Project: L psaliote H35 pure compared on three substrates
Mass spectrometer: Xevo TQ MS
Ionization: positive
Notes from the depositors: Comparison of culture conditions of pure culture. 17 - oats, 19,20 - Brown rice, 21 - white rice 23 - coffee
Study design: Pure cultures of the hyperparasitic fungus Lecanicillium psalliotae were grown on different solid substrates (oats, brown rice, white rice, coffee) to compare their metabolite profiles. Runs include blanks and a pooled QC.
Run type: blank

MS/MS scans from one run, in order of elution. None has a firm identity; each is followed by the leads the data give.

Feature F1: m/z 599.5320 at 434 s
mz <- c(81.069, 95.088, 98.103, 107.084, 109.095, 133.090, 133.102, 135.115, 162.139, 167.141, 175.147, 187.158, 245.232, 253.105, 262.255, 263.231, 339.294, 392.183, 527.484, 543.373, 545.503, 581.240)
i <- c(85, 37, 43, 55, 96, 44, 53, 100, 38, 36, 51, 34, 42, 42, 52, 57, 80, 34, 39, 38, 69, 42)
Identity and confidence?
Not annotated.

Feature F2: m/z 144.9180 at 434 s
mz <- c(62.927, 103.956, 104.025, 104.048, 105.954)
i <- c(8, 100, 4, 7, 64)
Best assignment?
Likely inorganic or metal-containing ion.

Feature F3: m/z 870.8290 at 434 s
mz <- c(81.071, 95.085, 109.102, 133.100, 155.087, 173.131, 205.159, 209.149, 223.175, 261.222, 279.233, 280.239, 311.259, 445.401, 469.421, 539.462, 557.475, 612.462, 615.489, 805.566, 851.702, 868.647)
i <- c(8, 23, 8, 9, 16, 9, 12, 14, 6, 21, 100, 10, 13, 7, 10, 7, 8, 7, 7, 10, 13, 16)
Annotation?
Unassigned.

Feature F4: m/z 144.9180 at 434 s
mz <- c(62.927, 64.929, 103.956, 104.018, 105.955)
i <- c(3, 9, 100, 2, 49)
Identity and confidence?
Likely inorganic or metal-containing ion.

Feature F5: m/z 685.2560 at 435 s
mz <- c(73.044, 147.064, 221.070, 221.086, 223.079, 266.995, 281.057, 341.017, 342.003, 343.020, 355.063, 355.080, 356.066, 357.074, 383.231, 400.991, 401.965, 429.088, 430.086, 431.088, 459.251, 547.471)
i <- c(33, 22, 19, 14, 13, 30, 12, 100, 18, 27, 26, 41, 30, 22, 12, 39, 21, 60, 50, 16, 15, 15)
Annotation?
Likely siloxane background ion. A better scan would help confirm this.

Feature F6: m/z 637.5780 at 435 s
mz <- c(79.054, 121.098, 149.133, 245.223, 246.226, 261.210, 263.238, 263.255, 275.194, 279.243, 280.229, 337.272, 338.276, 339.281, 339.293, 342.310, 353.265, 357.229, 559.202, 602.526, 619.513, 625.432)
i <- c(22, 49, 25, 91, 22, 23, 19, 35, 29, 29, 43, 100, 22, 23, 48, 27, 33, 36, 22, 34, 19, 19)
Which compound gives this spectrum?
No confident match or formula.

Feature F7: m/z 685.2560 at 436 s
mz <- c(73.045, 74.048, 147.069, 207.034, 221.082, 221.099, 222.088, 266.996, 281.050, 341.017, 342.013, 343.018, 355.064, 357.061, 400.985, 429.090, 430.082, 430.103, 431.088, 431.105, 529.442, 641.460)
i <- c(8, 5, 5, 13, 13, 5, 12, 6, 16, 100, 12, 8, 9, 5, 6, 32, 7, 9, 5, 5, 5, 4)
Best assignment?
Likely siloxane background ion.

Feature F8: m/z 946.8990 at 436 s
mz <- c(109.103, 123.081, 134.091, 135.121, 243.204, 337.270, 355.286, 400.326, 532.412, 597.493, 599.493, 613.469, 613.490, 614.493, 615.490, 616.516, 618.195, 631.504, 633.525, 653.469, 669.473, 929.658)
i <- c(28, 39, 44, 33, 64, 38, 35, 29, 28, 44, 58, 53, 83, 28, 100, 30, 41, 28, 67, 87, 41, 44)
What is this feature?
No confident match or formula.

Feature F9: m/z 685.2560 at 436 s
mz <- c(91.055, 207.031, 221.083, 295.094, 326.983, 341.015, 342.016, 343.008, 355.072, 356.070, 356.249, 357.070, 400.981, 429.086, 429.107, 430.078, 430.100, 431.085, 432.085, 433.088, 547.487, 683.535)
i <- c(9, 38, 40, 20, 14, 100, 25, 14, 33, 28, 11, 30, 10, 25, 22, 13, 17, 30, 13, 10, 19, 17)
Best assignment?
Likely siloxane background ion. A better scan would help confirm this.

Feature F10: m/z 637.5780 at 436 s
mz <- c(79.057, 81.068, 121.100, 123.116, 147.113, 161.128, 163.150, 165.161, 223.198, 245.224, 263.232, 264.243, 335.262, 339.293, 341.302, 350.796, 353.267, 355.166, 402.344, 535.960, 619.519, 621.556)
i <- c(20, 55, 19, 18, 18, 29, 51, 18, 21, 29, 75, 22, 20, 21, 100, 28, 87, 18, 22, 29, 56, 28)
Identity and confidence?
No confident match or formula.

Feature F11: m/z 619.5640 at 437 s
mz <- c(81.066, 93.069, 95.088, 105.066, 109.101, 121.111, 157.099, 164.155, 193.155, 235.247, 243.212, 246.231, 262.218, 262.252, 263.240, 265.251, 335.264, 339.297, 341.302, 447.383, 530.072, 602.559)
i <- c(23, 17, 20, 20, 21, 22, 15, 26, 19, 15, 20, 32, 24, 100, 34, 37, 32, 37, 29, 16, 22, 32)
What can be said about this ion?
No annotation.

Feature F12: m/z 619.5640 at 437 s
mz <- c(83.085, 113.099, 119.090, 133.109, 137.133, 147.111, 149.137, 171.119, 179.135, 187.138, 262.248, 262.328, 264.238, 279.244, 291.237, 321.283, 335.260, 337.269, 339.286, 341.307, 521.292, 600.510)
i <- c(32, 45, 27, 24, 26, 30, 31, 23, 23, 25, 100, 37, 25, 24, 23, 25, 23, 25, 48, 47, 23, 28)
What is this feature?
Not annotated.

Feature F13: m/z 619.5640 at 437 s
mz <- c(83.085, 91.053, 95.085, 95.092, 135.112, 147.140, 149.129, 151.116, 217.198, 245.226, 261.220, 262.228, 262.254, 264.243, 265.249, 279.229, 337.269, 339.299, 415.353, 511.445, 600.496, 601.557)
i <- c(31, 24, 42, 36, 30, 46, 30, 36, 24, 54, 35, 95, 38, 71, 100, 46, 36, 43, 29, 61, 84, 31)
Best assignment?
Not annotated.

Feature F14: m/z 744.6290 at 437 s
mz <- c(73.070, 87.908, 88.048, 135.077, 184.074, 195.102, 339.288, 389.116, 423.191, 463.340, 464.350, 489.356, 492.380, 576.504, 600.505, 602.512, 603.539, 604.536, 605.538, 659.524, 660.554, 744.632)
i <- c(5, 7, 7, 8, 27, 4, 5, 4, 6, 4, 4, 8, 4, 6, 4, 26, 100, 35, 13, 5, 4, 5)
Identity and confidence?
Best ion formula, uncertain: C43H87NO6P+. This spectrum alone may not be enough to confirm it.

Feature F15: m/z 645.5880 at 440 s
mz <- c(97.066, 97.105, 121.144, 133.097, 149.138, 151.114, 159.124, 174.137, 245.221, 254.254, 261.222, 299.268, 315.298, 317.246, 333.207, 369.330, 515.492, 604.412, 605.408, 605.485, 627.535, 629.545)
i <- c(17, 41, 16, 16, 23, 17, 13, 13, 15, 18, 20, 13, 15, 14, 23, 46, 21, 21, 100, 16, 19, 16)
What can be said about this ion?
Unassigned.

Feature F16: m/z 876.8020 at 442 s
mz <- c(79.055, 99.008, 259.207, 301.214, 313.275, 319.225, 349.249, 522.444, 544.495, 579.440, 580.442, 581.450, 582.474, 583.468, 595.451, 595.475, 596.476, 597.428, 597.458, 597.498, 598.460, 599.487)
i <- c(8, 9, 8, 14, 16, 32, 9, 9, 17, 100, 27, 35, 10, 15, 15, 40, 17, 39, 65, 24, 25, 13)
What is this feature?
Best ion formula, uncertain: C55H106NO6+.

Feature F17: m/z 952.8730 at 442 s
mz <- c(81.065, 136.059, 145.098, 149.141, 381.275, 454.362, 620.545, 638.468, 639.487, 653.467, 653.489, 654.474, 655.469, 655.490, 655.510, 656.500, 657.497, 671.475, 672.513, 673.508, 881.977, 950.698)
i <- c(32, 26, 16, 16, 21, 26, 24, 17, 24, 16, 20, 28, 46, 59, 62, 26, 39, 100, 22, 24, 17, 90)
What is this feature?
No annotation.

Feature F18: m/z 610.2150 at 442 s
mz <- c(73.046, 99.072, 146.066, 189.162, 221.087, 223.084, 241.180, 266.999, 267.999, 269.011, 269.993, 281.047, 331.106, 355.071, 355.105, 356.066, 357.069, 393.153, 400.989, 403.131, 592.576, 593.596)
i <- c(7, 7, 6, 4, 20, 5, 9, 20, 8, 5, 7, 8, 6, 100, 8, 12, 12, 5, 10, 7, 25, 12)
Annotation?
Likely siloxane background ion. A better scan would help confirm this.

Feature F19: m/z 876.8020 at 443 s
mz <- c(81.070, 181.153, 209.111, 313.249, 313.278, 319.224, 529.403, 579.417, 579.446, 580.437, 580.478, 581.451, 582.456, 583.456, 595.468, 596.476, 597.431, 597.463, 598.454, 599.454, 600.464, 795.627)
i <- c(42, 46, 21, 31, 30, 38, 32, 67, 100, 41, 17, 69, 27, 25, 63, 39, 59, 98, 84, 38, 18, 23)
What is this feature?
Best ion formula, uncertain: C55H106NO6+. A better scan would help confirm this.

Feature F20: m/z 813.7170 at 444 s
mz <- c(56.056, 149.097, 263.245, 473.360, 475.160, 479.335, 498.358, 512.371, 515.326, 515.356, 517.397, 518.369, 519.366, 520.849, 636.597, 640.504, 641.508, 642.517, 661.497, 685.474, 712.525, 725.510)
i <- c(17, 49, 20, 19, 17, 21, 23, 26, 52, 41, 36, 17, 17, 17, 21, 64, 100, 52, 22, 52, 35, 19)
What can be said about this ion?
Not annotated.

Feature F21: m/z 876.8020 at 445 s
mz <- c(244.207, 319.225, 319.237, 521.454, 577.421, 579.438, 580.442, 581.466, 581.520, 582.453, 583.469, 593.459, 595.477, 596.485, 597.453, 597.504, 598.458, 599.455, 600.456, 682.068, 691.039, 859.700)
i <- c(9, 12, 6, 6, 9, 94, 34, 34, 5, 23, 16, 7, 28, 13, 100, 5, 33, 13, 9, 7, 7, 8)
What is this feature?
Best ion formula, uncertain: C55H106NO6+.

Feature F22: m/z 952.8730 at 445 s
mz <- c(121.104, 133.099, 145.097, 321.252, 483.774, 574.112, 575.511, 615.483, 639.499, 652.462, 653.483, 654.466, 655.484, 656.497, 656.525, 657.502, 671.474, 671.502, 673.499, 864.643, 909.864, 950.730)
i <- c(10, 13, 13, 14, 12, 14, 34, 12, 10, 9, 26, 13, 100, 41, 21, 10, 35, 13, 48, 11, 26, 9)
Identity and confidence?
Precursor loses HNCO to 909.864.
